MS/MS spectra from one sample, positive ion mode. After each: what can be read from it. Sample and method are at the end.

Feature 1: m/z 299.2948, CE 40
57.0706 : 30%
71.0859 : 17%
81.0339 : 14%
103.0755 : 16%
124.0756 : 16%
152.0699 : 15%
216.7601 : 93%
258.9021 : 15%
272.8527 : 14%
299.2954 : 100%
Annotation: Best ion formula, uncertain: C19H39O2+. Retention 4.1 min.

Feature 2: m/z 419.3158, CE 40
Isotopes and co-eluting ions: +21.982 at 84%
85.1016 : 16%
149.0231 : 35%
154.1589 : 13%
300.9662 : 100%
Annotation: Composition C26H43O4+; not identified further. Some main peaks are unassigned, so the spectrum may be mixed. Retention 4.0 min.

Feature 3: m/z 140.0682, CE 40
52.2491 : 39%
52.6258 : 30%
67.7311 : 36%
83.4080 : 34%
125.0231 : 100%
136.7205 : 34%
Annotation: Composition C5H11NNaO2+; not identified further. Possibly formed in the source. Some main peaks are unassigned, so the spectrum may be mixed. The spectrum may be mixed. Retention 4.1 min.

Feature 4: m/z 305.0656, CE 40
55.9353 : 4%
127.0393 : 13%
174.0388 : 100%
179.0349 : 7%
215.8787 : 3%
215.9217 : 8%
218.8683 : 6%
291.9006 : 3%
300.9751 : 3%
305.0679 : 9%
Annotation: Best ion formula, uncertain: C15H13O7+. Another ion of the same compound would help confirm this. Some main peaks are unassigned, so the spectrum may be mixed. The spectrum may be mixed. Retention 4.1 min.

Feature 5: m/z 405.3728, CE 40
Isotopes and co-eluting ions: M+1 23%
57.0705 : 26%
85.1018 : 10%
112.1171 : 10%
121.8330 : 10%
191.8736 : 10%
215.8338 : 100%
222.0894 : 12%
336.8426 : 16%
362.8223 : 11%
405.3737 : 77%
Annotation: By mass alone: 85.1018 C6H13+, 57.0705 C4H9+. Retention 4.0 min.

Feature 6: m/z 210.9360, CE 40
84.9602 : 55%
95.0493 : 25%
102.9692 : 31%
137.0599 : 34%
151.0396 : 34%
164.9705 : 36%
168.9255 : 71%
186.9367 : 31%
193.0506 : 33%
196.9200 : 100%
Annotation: Precursor loses C2H2O to 168.9255. The spectrum may be mixed. Retention 4.1 min.

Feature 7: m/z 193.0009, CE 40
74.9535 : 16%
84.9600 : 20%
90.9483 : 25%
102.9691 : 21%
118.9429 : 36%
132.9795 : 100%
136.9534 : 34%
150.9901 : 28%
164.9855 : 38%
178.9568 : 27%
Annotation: Reads as inorganic or metal-containing ion. (p = 0.80) The spectrum may be mixed. Retention 4.0 min.

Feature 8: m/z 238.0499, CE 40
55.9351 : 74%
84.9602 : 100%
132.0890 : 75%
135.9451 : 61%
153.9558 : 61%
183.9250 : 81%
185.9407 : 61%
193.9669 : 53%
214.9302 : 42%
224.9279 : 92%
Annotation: Reads as inorganic or metal-containing ion. (p = 0.65) The spectrum may be mixed. Retention 4.0 min.

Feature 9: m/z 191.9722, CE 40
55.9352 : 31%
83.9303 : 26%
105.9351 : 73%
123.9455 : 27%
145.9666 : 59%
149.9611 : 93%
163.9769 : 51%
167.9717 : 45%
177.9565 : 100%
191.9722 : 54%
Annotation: Reads as inorganic or metal-containing ion. (p = 0.80) The spectrum may be mixed. Retention 4.0 min.

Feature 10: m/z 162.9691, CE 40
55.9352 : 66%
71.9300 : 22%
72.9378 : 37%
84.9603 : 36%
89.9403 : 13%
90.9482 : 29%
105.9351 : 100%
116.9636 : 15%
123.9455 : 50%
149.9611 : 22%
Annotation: Reads as inorganic or metal-containing ion. (p = 0.80) The spectrum may be mixed. Retention 4.1 min.

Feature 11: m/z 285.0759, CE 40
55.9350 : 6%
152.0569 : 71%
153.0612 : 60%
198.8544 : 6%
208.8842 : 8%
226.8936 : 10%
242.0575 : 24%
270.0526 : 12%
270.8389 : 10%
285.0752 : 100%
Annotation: Best ion formula, uncertain: C16H13O5+. This scan alone may not settle the call. Some main peaks are unassigned, so the spectrum may be mixed. The spectrum may be mixed. Retention 4.0 min.

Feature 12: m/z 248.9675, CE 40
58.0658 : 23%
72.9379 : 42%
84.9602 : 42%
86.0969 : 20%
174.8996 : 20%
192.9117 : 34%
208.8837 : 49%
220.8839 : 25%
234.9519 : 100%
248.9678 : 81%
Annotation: Reads as inorganic or metal-containing ion. (p = 0.80) The spectrum may be mixed. Retention 4.1 min.

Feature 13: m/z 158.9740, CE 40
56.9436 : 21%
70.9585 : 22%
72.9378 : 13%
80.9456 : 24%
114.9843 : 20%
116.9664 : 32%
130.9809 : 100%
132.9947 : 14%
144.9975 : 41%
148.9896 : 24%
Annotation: Reads as inorganic or metal-containing ion. (p = 0.80) The spectrum may be mixed. Retention 4.0 min.

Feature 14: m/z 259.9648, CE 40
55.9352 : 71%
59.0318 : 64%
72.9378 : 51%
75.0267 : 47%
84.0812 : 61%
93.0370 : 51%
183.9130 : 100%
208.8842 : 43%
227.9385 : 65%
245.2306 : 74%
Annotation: Probably not a sample metabolite as such: iron adduct ion, FeC4H12O7S+. (p = 0.86) The spectrum may be mixed. Retention 4.0 min.

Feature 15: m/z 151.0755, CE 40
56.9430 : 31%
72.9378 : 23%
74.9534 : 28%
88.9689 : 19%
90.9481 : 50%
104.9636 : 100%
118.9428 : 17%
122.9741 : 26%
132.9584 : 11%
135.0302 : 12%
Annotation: Reads as inorganic or metal-containing ion. (p = 0.80) The spectrum may be mixed. Retention 4.0 min.

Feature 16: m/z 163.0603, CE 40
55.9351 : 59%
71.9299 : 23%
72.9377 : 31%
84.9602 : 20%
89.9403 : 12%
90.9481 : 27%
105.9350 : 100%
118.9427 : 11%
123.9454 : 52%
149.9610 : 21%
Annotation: Reads as inorganic or metal-containing ion. (p = 0.80) The spectrum may be mixed. Retention 4.1 min.

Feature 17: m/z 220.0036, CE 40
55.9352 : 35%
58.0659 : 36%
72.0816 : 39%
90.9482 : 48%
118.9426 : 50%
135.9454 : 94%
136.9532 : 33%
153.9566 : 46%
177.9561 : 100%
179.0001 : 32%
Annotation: Reads as inorganic or metal-containing ion. (p = 0.80) The spectrum may be mixed. Retention 4.0 min.

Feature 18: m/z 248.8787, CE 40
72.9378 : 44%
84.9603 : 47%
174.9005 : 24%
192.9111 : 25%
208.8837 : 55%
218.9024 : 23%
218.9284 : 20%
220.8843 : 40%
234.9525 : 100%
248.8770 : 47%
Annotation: Reads as inorganic or metal-containing ion. (p = 0.80) The spectrum may be mixed. Retention 4.0 min.

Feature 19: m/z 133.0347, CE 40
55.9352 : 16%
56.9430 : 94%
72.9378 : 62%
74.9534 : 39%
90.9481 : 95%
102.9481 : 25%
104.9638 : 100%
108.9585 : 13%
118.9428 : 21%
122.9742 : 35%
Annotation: Reads as inorganic or metal-containing ion. (p = 0.80) The spectrum may be mixed. Retention 4.0 min.

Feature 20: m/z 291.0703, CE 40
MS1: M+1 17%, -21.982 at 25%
55.9352 : 9%
72.9376 : 7%
84.9603 : 7%
159.0278 : 100% "C5H4N4NaO+"
208.8832 : 19%
218.8689 : 18%
261.8895 : 19%
273.8889 : 8%
277.9222 : 10%
291.0660 : 22%
Annotation: [M+Na]+ of C10H12N4O5, probably Inosine, O=c1nc[nH]c2c1ncn2C1OC(CO)C(O)C1O. Class: Purine nucleosides. (p = 0.79). Retention 4.0 min.
Chance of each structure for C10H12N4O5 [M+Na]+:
Inosine, O=c1nc[nH]c2c1ncn2C1OC(CO)C(O)C1O 79%
none of these 21%

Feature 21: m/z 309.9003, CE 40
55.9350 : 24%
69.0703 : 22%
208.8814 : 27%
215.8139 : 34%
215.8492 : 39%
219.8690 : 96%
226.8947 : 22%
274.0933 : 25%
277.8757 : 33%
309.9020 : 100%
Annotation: Reads as inorganic or metal-containing ion. (p = 0.65) The spectrum may be mixed. Retention 4.0 min.

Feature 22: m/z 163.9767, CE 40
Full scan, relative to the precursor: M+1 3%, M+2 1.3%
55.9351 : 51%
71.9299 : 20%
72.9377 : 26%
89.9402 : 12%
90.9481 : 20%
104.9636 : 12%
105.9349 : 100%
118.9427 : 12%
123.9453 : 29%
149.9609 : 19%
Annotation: Reads as inorganic or metal-containing ion. (p = 0.80). Retention 4.1 min.

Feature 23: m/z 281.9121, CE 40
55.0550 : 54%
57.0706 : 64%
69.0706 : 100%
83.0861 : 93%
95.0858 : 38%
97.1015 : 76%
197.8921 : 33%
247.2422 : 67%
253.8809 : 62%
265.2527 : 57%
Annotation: Precursor loses C2H4 to 253.8809. By mass alone: 69.0706 C5H9+, 57.0706 C4H9+, 55.0550 C4H7+. The spectrum may be mixed. Retention 4.0 min.

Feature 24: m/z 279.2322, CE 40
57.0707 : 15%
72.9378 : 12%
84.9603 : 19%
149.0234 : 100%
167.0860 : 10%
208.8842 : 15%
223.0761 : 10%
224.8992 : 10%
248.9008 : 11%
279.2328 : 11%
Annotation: Best ion formula, uncertain: C18H31O2+. Some main peaks are unassigned, so the spectrum may be mixed. The spectrum may be mixed. Retention 4.0 min.

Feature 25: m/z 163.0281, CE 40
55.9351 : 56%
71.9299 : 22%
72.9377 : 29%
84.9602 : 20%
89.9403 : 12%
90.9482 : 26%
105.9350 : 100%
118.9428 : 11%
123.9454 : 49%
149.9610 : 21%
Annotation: Reads as inorganic or metal-containing ion. (p = 0.80) The spectrum may be mixed. Retention 4.0 min.

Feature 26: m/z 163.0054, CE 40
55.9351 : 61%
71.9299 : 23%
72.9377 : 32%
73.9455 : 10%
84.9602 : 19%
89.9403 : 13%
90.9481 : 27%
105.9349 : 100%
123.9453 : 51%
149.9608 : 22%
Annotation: Reads as inorganic or metal-containing ion. (p = 0.80) The spectrum may be mixed. Retention 4.0 min.

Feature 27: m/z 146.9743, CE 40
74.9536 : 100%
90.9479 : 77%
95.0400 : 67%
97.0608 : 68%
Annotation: Reads as inorganic or metal-containing ion. This scan alone may not settle the call. (p = 0.78) The spectrum may be mixed. Retention 4.0 min.

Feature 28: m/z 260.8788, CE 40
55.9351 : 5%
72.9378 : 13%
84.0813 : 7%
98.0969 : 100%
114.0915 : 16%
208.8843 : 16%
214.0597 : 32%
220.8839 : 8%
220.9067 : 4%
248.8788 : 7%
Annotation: No confident match or formula. The spectrum may be mixed. Retention 4.0 min.

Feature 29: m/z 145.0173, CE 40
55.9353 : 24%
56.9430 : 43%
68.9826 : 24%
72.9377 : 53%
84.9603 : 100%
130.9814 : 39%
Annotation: Reads as inorganic or metal-containing ion. (p = 0.80) The spectrum may be mixed. Retention 4.0 min.

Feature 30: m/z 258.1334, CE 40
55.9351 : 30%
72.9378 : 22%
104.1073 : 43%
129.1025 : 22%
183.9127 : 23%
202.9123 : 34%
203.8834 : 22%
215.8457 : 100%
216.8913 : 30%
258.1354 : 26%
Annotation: Composition C12H20NO5+; not identified further. Another ion of the same compound would help confirm this. Some main peaks are unassigned, so the spectrum may be mixed. The spectrum may be mixed. Retention 4.0 min.

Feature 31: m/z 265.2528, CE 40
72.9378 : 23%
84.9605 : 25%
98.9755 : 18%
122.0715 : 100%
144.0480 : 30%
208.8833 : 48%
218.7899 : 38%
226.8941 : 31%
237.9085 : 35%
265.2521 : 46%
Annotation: Best ion formula, uncertain: C18H33O+. The call may need more than this one scan. Some main peaks are unassigned, so the spectrum may be mixed. The spectrum may be mixed. Retention 4.1 min.

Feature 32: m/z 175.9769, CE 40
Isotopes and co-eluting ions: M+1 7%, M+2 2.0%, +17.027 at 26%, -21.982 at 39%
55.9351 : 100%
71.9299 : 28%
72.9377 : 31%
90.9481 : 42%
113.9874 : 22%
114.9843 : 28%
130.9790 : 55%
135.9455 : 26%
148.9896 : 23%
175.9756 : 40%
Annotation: Reads as inorganic or metal-containing ion. (p = 0.80). Retention 4.0 min.

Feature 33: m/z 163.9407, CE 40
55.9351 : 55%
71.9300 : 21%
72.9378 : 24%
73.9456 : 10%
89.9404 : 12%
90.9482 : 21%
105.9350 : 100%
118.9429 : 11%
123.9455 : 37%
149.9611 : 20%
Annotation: Reads as inorganic or metal-containing ion. (p = 0.80) The spectrum may be mixed. Retention 4.0 min.

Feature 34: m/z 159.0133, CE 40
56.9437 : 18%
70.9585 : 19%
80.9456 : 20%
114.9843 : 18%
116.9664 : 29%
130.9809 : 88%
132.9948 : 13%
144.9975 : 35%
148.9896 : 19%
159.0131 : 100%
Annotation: Reads as inorganic or metal-containing ion. (p = 0.80) The spectrum may be mixed. Retention 4.1 min.

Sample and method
Species: Triticum aestivum
MS platform: Thermo Q Exactive HF-X Orbitrap
Material: grain
Strain: Zhengmai 7698
Extract: 80% methanol
Method: positive polarity, C18
Sample: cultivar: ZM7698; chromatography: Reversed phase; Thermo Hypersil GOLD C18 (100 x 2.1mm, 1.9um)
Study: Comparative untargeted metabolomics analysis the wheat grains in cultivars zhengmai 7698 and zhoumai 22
